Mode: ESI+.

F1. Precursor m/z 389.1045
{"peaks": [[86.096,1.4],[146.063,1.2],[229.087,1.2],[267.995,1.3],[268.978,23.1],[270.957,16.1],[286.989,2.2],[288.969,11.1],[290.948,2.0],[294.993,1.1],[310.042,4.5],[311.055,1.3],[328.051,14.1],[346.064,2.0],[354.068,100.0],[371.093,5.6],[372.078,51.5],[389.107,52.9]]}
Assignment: Neutral losses: NH3 to 372.078, H2O + NH3 to 354.068. Tentative formulas, best first: C14H22N4O5PS+, score 0.35; C19H18N4NaO2S+, score 0.21. RT 4.0 min.

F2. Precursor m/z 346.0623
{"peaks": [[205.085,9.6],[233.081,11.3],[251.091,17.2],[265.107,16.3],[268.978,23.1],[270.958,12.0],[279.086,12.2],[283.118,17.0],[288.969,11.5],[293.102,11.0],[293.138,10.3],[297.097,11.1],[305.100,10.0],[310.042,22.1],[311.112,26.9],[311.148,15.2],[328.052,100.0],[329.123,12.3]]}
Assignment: Neutral losses: H2O to 328.052, 2 H2O to 310.042. Tentative formulas, best first: C13H17ClN3O4S+, score 0.20. RT 5.0 min.

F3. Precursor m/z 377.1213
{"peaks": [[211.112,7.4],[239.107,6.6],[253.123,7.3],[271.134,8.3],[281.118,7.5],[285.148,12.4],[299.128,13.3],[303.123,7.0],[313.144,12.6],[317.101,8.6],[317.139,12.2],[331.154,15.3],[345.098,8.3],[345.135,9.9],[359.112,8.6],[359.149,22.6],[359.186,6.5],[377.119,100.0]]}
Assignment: Neutral losses: H2O to 359.112, C2H4O2 to 317.101. RT 6.2 min.

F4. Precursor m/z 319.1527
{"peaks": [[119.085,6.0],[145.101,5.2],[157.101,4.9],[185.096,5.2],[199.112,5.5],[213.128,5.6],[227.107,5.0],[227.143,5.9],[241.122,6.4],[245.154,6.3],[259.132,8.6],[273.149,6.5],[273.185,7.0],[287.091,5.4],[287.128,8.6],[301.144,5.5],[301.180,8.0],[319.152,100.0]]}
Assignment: Neutral losses: C2H4O2 to 259.132. Best ion formula, uncertain: C18H23O5+. A better scan would help confirm this. RT 8.2 min.

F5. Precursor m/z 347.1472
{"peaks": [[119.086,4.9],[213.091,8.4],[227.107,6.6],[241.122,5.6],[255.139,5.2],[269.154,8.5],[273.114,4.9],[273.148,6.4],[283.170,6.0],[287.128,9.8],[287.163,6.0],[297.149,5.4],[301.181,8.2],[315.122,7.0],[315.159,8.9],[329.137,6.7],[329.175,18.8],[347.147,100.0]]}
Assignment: Neutral losses: H2O to 329.137. By mass alone: 119.086 C9H11+. RT 8.4 min.

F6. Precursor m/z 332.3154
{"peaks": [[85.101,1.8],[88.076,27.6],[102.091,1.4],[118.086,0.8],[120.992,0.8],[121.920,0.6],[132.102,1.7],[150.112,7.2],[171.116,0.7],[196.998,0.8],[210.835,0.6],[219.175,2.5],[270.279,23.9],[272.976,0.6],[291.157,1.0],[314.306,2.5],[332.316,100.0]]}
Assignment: Main product ions: 314.306 C19H40NO2+, 270.279 C17H36NO+, 150.112 C6H16NO3+, 88.076 C4H10NO+. Ion C19H42NO3+, likely [M+H]+ of C19H41NO3; structure open. Class: Organonitrogen compounds. RT 9.2 min.
Candidates, with the chance of each: CCCCCCCCCCCCCN(CCO)CCOCCO as [M+H]+ (in silico), p=19% | tris(2-hydroxyethyl)-tridecylazanium, CCCCCCCCCCCCC[N+](CCO)(CCO)CCO as [M]+, p=8% | none of these, p=73%

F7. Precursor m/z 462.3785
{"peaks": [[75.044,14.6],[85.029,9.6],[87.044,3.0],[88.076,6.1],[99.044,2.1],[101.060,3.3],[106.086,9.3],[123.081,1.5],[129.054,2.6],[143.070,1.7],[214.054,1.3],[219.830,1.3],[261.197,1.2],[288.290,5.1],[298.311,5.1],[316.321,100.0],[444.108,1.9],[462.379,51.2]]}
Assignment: Neutral losses: C6H10O4 to 316.321. Ion C25H52NO6+, likely [M+H]+ of C25H51NO6; structure open. RT 9.5 min.
Candidates for C25H51NO6 [M+H]+, with the chance of each: CCCCCCCCCCCCCCCCOCC(CN)OC1OC(C)C(O)C(O)C1O, p=35% | none of these, p=65%

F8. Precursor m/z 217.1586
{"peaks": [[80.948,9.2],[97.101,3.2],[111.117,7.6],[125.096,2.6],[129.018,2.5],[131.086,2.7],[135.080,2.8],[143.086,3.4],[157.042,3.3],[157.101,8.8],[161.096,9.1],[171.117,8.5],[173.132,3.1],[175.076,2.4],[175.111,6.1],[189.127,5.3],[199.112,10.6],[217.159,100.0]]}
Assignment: Neutral losses: C2H4 to 189.127, C3H6 to 175.111, C2H6O to 171.117, C4H8 to 161.096. Fragment formulas: 189.127 C13H17O+, 175.111 C12H15O+, 171.117 C13H15+, 161.096 C11H13O+, 157.101 C12H13+, 111.117 C8H15+. Composition C15H21O+; not identified further. RT 9.8 min.

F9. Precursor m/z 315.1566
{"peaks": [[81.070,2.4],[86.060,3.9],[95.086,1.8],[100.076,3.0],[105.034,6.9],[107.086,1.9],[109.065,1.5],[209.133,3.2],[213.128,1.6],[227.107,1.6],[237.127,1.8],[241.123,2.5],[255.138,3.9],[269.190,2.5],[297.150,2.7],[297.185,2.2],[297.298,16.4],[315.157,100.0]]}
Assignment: Composition C17H24NaO4+; not identified further. This ion alone may not settle the call. RT 9.9 min.

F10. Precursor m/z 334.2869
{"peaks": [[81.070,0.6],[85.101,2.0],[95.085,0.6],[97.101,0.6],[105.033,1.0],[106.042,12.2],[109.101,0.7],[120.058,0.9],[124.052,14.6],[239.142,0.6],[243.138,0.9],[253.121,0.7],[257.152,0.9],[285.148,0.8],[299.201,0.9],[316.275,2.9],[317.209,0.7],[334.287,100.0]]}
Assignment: Neutral losses: H2O to 316.275. By mass alone: 85.101 C6H13+. Tentative formulas, best first: C18H41NO2P+, score 0.19. RT 10.3 min.

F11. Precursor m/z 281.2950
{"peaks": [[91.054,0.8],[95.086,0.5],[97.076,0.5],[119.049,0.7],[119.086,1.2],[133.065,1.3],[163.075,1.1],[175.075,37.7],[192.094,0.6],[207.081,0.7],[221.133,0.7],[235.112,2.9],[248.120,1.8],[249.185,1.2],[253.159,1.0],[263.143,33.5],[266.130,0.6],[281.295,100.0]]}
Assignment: Best ion formula, uncertain: C18H37N2+. This ion alone may not settle the call. RT 10.3 min.

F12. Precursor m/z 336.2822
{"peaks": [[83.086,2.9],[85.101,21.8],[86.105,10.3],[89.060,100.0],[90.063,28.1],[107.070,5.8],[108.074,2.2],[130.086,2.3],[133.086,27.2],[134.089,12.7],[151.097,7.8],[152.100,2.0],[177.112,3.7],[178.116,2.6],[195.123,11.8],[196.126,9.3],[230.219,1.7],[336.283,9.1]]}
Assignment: Ion C18H39O5+, likely [M+H]+ of C18H38O5; structure open. Class: Organooxygen compounds. The selected precursor is its M+1 isotope peak. RT 10.4 min.

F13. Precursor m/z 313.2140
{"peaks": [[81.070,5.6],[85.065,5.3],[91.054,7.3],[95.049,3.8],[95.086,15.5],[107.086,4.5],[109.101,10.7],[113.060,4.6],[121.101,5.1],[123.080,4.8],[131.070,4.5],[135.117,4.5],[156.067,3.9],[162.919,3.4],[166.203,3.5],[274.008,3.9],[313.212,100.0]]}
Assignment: By mass alone: 123.080 C8H11O+, 121.101 C9H13+, 113.060 C6H9O2+, 109.101 C8H13+, 95.086 C7H11+, 91.054 C7H7+, 85.065 C5H9O+, 81.070 C6H9+. Tentative formulas, best first: C19H30NaO2+, score 0.11. RT 10.8 min.

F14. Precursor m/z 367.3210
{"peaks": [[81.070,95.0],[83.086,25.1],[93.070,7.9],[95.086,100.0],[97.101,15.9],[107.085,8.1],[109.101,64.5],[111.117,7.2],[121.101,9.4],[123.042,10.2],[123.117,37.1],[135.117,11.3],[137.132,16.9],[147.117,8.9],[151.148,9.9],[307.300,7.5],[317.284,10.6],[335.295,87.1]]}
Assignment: Neutral losses: CH4O to 335.295. Main product ions: 95.086 C7H11+, 81.070 C6H9+. Tentatively the lipid FA 22:2;O methyl ester (C23H42O3, [M+H]+). RT 11.8 min.

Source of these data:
Source given for the study: environmental samples
Mass spectrometer: Q Exactive
Sample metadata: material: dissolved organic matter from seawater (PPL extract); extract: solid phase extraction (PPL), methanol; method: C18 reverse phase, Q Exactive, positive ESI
Dataset: Lab ETNP 2017 and 2018
Tags: DOM, marine metabolomes
MassIVE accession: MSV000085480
